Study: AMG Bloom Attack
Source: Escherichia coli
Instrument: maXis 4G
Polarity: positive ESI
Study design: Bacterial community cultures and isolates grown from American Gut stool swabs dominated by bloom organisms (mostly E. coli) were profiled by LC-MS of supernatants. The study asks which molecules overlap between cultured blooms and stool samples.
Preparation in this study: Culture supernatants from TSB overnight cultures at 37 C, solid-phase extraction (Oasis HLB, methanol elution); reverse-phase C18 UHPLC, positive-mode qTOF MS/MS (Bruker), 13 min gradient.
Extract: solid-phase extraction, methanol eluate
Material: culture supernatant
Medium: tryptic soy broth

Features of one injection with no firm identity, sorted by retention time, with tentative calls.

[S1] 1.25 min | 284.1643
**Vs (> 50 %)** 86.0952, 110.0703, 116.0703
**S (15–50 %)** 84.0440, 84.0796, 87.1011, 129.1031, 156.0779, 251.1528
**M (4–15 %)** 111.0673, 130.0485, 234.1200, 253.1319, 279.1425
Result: Low-mass fragments fit 129.1031 C6H13N2O+, 116.0703 C5H10NO2+, 86.0952 C5H12N+, 84.0796 C5H10N+. Candidate ion formulas, none certain: C10H26N3O4S+, score 0.08. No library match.

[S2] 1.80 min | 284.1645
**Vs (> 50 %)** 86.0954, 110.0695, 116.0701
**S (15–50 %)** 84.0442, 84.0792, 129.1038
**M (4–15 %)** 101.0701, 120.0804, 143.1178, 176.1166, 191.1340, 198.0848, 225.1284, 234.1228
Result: Low-mass fragments fit 116.0701 C5H10NO2+, 86.0954 C5H12N+, 84.0792 C5H10N+. Candidate ion formulas, none certain: C10H26N3O4S+, score 0.09. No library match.

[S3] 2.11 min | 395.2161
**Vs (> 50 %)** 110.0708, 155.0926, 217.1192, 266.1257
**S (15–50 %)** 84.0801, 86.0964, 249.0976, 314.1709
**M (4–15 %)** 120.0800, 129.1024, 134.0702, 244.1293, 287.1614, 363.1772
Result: Low-mass fragments fit 86.0964 C5H12N+, 84.0801 C5H10N+. Formula: undetermined. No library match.

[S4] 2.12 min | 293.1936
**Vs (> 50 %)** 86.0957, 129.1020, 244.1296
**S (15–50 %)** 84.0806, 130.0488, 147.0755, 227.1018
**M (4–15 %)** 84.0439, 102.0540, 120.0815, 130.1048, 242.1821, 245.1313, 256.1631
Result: Low-mass fragments fit 102.0540 C4H8NO2+, 86.0957 C5H12N+, 84.0806 C5H10N+. Formula: undetermined. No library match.

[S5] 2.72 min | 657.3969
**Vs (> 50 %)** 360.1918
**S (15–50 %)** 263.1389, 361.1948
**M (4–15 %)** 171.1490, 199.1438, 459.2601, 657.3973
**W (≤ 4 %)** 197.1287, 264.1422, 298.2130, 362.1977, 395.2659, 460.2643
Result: [M+H]+ of C34H52N6O7; probably CC(C)C(N)C(=O)NC(C(=O)NC(C(=O)N1CCCC1C(=O)N1CCCC1C(=O)NC(Cc1ccccc1)C(=O)O)C(C)C)C(C)C or a near isomer. Likely class: Polypeptides.
Ranked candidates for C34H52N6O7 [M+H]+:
  CC(C)C(N)C(=O)NC(C(=O)NC(C(=O)N1CCCC1C(=O)N1CCCC1C(=O)NC(Cc1ccccc1)C(=O)O)C(C)C)C(C)C (0.72)
  other (0.28)
Assigned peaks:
  171.1490 C9H19N2O+
  199.1438 C10H19N2O2+
  263.1389 C14H19N2O3+
  459.2601 C24H35N4O5+
  657.3973 C34H53N6O7+ (precursor)

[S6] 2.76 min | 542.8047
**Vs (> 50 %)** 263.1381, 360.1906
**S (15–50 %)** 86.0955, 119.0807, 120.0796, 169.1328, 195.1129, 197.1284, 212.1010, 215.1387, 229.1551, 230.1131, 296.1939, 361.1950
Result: Low-mass fragments fit 86.0955 C5H12N+. Formula: undetermined. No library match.

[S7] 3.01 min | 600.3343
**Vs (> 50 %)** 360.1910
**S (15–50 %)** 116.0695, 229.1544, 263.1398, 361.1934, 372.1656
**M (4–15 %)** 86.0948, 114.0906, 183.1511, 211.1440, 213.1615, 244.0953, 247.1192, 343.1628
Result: C31H46N5O7+; most likely C31H45N5O7 as [M+H]+. No structure assigned. A better scan would help confirm this.
Assigned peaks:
  86.0948 C5H12N+
  114.0906 C6H12NO+
  116.0695 C5H10NO2+
  211.1440 C11H19N2O2+
  229.1544 C11H21N2O3+
  244.0953 C14H14NO3+
  360.1910 C19H26N3O4+
  372.1656 C18H22N5O4+

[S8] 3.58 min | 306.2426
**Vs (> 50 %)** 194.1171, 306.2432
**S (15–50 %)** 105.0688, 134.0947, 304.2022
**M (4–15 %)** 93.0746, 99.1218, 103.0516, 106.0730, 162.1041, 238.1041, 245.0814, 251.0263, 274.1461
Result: The ion is C19H32NO2+. A better scan would help confirm this.
Assigned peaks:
  105.0688 C8H9+
  134.0947 C9H12N+
  194.1171 C11H16NO2+
  306.2432 C19H32NO2+ (precursor)

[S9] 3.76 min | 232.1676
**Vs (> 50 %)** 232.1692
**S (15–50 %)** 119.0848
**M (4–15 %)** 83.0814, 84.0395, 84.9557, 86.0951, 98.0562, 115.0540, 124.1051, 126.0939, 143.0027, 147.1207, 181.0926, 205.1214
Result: Ion formula probably C15H22NO+. A better scan would help confirm this.

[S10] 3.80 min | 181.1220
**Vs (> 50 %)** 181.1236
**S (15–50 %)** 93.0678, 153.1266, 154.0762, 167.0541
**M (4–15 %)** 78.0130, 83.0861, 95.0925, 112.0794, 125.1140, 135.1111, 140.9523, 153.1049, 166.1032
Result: Ion formula probably C11H17O2+.

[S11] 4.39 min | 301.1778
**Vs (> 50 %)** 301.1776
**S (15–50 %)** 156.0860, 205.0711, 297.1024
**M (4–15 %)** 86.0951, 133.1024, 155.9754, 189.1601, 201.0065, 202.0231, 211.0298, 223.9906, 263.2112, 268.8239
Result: Low-mass fragments fit 86.0951 C5H12N+. Formula: undetermined. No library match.

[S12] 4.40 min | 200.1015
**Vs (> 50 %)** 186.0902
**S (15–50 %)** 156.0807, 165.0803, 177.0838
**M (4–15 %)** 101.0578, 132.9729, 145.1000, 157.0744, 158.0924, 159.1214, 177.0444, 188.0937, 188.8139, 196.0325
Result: Formula: undetermined. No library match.

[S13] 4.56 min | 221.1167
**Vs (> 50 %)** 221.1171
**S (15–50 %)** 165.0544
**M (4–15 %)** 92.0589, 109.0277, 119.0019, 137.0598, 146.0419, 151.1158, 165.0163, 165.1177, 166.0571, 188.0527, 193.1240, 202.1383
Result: Ion formula probably C13H17O3+.

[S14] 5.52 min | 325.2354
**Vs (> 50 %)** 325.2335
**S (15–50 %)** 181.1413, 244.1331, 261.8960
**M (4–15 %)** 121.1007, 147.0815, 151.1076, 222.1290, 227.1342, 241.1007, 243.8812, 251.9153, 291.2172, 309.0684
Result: The ion is C17H34NaO4+. Another ion of the same compound would help confirm this.

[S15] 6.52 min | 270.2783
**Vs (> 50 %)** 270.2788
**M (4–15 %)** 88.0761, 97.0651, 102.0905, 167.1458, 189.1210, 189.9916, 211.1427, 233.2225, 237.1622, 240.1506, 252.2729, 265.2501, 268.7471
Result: Ion formula probably C17H36NO+. A better scan would help confirm this.

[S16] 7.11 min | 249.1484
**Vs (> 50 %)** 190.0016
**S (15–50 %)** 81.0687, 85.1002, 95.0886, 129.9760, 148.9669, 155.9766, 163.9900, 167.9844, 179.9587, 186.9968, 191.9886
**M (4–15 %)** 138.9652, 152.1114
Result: Low-mass fragments fit 85.1002 C6H13+. Formula: undetermined. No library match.

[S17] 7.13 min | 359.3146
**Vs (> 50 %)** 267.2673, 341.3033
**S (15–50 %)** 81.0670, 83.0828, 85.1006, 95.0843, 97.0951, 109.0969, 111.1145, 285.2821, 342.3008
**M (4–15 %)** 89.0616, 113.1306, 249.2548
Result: Tentatively the lipid MG 18:0 (C21H42O4, [M+H]+).
Assigned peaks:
  85.1006 C6H13+
  95.0843 C7H11+
  113.1306 C8H17+
  249.2548 C18H33+
  267.2673 C18H35O+ loss of C3H8O3
  341.3033 C21H41O3+ loss of H2O
